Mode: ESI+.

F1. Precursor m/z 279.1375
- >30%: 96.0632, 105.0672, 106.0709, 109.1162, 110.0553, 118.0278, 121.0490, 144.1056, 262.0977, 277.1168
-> No annotation. It comes off at 613 s.

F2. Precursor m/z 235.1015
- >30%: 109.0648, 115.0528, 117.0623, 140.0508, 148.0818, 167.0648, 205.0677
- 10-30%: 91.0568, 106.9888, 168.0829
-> Candidate ion formulas, none certain: C11H15N4S+, score 0.49. It comes off at 623 s.

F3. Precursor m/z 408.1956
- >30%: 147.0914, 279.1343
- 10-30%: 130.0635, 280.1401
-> Candidate ion formulas, none certain: C20H30N3O4S+, score 0.11. It comes off at 612 s.

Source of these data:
Listed for the study as a whole: Salinispora, Pseudomonas stutzeri, Pseudomonas plecoglossicida, Bacillus velezensis
Mass spectrometer: micrOTOF-Q II
Preparation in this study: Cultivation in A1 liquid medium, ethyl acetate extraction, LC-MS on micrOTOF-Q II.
Sample: extract: ethyl acetate; medium: A1 liquid medium; material: culture extract
Title: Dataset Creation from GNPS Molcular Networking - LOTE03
Tags: Marine, Bacteria
